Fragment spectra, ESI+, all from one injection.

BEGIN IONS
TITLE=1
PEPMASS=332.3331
332.3318 999
119.0862 389 C9H11+
212.2425 105
240.2653 54
330.2675 52
117.0699 52 C9H9+
120.0919 52
312.2859 37
320.0759 36
206.8806 33
183.1038 31
136.9237 31
111.0825 30
142.0217 30
79.0541 29 C6H7+
191.0439 28
279.2353 28
312.3172 28
91.0535 27 C7H7+
227.2005 27
85.1011 27 C6H13+
122.0229 27
193.1244 26
277.1778 24
286.1585 24
136.1120 23 C9H14N+
217.1335 23
314.9514 23
288.1604 22
291.0369 22
195.1769 21
239.9559 21
96.0927 20
153.1257 20
246.2219 20 C17H28N+
165.1149 19
END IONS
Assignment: Tentatively dodecyl-[(4-ethylphenyl)methyl]-dimethylazanium, CCCCCCCCCCCC[N+](C)(C)Cc1ccc(CC)cc1 or a related isomer (C23H42N, [M]+). This scan alone may not settle the call. Estimated probability 0.67. RT 8.0 min.
Chance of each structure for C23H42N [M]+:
  dodecyl-[(4-ethylphenyl)methyl]-dimethylazanium, CCCCCCCCCCCC[N+](C)(C)Cc1ccc(CC)cc1, p=0.67
  none of these, p=0.33

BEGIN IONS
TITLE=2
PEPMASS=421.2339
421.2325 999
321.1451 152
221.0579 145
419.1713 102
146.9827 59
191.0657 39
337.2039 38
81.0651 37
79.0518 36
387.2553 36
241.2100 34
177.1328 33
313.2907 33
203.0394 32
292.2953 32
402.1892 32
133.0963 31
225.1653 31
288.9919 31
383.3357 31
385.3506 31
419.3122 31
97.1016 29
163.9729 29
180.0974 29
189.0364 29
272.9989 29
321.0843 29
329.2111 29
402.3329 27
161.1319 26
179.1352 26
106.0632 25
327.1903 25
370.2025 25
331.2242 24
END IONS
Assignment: [M+Na]+ of C18H39O7P; best candidate, uncertain: Tri(butoxyethyl)phosphate, CCCCOCCOP(=O)(OCCOCCCC)OCCOCCCC. RT 8.0 min.

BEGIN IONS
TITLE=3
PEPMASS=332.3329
332.3333 999 C23H42N+ (precursor)
119.0867 680 C9H11+
212.2385 275 C14H30N+
91.0549 128 C7H7+
120.0885 108
312.2562 108
117.0699 73 C9H9+
136.1131 70 C9H14N+
313.2654 58
256.1040 52
245.0856 49
239.2563 48
83.0859 38 C6H11+
210.1194 38
314.2766 35
239.2360 34
115.0560 29
126.1204 28
215.0623 27
215.2551 27
314.2054 27
131.0052 26
197.1129 26
213.2446 26
257.1217 26
312.3115 26
124.8282 25
165.1607 25
76.0342 23
316.9719 22
165.1309 21
219.2135 21
247.0794 21
323.1594 19
END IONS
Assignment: Tentatively dodecyl-[(4-ethylphenyl)methyl]-dimethylazanium, CCCCCCCCCCCC[N+](C)(C)Cc1ccc(CC)cc1 or a related isomer (C23H42N, [M]+). Likely class: Benzene and substituted derivatives. Estimated probability 0.63. RT 8.0 min.
Chance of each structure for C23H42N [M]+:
  dodecyl-[(4-ethylphenyl)methyl]-dimethylazanium, CCCCCCCCCCCC[N+](C)(C)Cc1ccc(CC)cc1, p=0.63
  none of these, p=0.37

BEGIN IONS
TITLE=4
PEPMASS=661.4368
229.1575 999 C16H21O+
661.4391 323 C36H61N4O5S+ (precursor)
230.1606 162
389.1831 111
224.1013 41 C10H14N3O3+
339.2917 40
258.0883 34
371.1766 31
449.3523 29
332.1699 27
201.0711 24
231.1613 23
229.2035 22
630.4105 22
235.1702 22
147.1154 20
161.1316 20
END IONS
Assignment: Tentative composition C36H61N4O5S+. This scan alone may not settle the call. Estimated probability 0.73. RT 8.0 min.

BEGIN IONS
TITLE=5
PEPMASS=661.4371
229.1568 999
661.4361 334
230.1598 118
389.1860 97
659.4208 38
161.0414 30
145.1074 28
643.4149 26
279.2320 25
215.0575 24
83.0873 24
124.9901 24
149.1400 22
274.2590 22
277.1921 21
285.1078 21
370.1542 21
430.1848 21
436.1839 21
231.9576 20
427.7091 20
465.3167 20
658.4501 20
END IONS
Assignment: Tentative composition C36H61N4O5S+. This scan alone may not settle the call. Estimated probability 0.68. RT 8.0 min.

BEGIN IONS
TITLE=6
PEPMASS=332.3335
332.3343 999 C23H42N+ (precursor)
119.0865 656 C9H11+
212.2391 152 C14H30N+
120.0901 60
117.0714 40 C9H9+
239.2399 23
213.2431 21
91.0551 20
214.2525 18
END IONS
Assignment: [M]+ of C23H42N; probably dodecyl-[(4-ethylphenyl)methyl]-dimethylazanium, CCCCCCCCCCCC[N+](C)(C)Cc1ccc(CC)cc1 or a near isomer. Estimated probability 0.71. RT 8.0 min.
Chance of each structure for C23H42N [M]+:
  dodecyl-[(4-ethylphenyl)methyl]-dimethylazanium, CCCCCCCCCCCC[N+](C)(C)Cc1ccc(CC)cc1, p=0.71
  none of these, p=0.29

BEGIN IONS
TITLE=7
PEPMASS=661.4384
229.1576 999 C16H21O+
661.4382 299 C36H61N4O5S+ (precursor)
230.1579 159 C12H24NOS+
389.1818 57
339.2934 52
391.2081 38
308.2239 35
355.2264 33
335.1934 30
161.0483 28
309.2926 27
397.2010 27
162.0621 24
217.1328 24
220.2196 24
223.1697 24
281.2095 24
290.9678 24
613.6075 24
178.0074 24
213.1623 24
356.2780 24
567.3028 24
610.3125 24
152.0629 23
233.1909 23
136.9319 22
304.1421 22
577.9479 22
108.0827 21
154.9738 21
401.2274 21
487.1367 21
584.7882 21
644.4446 21
134.9952 20
END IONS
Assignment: Tentative composition C36H61N4O5S+. This scan alone may not settle the call. Estimated probability 0.71. RT 8.0 min.

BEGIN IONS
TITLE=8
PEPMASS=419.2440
197.0824 999 C10H13O4+
419.2461 484 C24H35O6+ (precursor)
401.2377 186
198.0853 127
387.2159 111 C23H31O5+
181.0863 90 C10H13O3+
123.1200 80
263.1284 80 C15H19O4+
189.0901 78 C12H13O2+
203.1096 73
275.1321 71
164.0512 70
231.1084 67
383.2217 66 C24H31O4+
303.1585 65 C18H23O4+
151.1112 63 C10H15O+
129.0730 62
176.0560 60
233.1228 60
207.0982 59
120.0936 57
93.0688 56 C7H9+
136.0538 56
201.0935 56
223.0954 54 C12H15O4+
222.0986 52
285.1536 51
321.1417 51
384.2503 51
195.1019 50 C11H15O3+
151.0770 49
223.1636 49
154.0650 47
373.2032 47 C22H29O5+
97.0983 46
163.1228 46
END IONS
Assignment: The ion is C24H35O6+. This scan alone may not settle the call. Estimated probability 0.96. RT 8.1 min.
Chance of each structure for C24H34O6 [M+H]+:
  Mexrenoic acid, COC(=O)C1CC2=CC(=O)CCC2(C)C2CCC3(C)C(CCC3(O)CCC(=O)O)C12, p=0.22
  CJ-13, COc1cc(OC)c2c(c1)C(CCCCCCC1CCC3(CCC(C)O3)O1)OC2=O, p=0.06
  none of these, p=0.72

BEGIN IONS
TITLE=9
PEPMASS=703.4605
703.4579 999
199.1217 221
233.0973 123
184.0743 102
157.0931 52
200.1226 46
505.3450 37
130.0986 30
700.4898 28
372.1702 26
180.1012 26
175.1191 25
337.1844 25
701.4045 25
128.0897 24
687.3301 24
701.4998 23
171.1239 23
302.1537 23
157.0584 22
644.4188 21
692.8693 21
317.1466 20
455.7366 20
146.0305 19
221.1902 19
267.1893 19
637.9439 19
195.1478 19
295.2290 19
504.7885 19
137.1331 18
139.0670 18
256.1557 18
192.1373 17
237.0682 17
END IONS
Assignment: Fragments with one fitting formula: 137.1331 C10H17+. RT 8.1 min.

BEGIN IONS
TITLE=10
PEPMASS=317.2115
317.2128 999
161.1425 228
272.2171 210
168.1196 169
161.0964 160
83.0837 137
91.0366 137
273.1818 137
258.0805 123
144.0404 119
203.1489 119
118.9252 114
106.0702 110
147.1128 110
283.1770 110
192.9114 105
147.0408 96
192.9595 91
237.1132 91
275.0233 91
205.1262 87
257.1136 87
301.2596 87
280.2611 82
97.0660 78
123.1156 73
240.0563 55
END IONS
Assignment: Tentative composition C20H29O3+. This scan alone may not settle the call. Some main peaks are unassigned, so the spectrum may be mixed. RT 8.1 min.

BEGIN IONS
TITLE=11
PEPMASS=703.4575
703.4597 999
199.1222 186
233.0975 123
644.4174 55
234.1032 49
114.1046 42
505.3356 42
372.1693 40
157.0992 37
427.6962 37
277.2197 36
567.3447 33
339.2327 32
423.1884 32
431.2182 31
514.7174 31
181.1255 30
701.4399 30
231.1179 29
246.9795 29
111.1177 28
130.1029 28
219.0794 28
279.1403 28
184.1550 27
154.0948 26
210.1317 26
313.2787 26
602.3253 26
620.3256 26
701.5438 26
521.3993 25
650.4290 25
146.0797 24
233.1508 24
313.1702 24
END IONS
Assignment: Fragments with one fitting formula: 146.0797 C6H12NO3+, 111.1177 C8H15+. RT 8.1 min.

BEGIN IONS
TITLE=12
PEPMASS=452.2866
180.0354 999
162.0220 818 C5H8NO3S+
121.1028 214 C9H13+
149.1337 209 C11H17+
81.0690 142 C6H9+
177.1653 132 C13H21+
138.0232 123 C3H8NO3S+
109.1017 117 C8H13+
337.2110 111
93.0703 108 C7H9+
120.0132 106
191.1824 106
450.3696 98
111.1167 86 C8H15+
95.0853 84 C7H11+
356.2517 82
85.0276 74 C4H5O2+
182.0369 74
280.3050 74
175.1048 72
415.2863 70
449.3115 70
164.0212 69
120.9955 67 C3H5O3S+
135.1177 67 C10H15+
298.3258 67
348.3781 67
189.1753 65
443.2467 58
110.1026 57
131.0908 55
163.0282 53
411.2858 51
431.2683 51
158.1046 50
164.1570 48
END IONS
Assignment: Tentative composition C25H42NO4S+. Estimated probability 0.76. RT 8.1 min.
Chance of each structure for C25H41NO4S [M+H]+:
  CC(=O)NC(CS(=O)CC=C(C)CCC=C(C)CCC=C(C)CCC=C(C)C)C(=O)O, p=0.54
  none of these, p=0.46

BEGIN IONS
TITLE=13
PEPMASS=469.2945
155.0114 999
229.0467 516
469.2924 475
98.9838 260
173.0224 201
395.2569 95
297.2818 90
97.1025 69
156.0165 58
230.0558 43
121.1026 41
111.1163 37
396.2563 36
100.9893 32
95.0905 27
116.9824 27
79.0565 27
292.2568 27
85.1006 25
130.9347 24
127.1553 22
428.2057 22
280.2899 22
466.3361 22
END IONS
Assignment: The ion is C22H46O8P+. RT 8.2 min.

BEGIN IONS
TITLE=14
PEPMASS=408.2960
136.0424 999 C4H10NO2S+
408.2956 608 C24H42NO2S+ (precursor)
121.1023 289 C9H13+
163.1491 232 C12H19+
273.2552 224 C20H33+
95.0864 198 C7H11+
137.1352 181
123.1169 150 C9H15+
81.0702 141 C6H9+
189.1651 141
393.3250 139
111.1141 125
79.0523 122
335.1594 116
191.1865 105
391.2758 96
167.1154 91
378.2345 91
138.0409 82
146.0260 82 C5H8NO2S+
205.1953 82 C15H25+
83.0851 79 C6H11+
262.2025 79
201.1415 76
203.1802 76 C15H23+
93.0652 74
120.0806 74 C8H10N+
150.1354 74
239.1460 74 C14H23OS+
389.3011 74
217.1923 71
319.2020 71
287.1639 68
300.1711 68
386.2674 68
109.0971 65
END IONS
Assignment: C24H42NO2S+; most likely C24H41NO2S as [M+H]+. No structure assigned. This scan alone may not settle the call. Estimated probability 0.83. RT 8.2 min.
Chance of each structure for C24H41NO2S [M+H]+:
  COC(=O)C(N)CSCC=C(C)CCC=C(C)CCC=C(C)CCC=C(C)C, p=0.30
  COC(=O)C(CS)NCC=C(C)CCC=C(C)CCC=C(C)CCC=C(C)C, p=0.03
  COC(=O)C(N)CSC(C=C(C)CCC=C(C)C)CC=C(C)CCC=C(C)C, p=0.03
  none of these, p=0.64

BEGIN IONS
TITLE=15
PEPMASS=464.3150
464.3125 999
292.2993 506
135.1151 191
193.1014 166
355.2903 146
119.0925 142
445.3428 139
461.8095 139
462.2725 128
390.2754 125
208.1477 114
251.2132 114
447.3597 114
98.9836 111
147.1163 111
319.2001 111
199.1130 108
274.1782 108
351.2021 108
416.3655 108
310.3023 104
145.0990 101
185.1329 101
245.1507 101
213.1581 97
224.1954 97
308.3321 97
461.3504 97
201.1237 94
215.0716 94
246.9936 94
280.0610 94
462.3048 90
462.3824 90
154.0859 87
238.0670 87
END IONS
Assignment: Tentative composition C23H47NO6P+. This scan alone may not settle the call. RT 8.2 min.

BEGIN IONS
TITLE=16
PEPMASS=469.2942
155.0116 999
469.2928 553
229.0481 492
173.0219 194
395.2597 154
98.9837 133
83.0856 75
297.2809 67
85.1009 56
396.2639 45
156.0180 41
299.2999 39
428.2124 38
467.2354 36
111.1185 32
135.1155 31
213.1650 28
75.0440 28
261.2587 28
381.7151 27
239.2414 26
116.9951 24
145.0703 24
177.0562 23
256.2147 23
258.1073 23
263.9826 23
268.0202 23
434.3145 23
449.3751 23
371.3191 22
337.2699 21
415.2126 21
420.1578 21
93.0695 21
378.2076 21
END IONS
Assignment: The ion is C22H46O8P+. RT 8.2 min.

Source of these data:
Source: Mus musculus
Mass spectrometer: maXis
Preparation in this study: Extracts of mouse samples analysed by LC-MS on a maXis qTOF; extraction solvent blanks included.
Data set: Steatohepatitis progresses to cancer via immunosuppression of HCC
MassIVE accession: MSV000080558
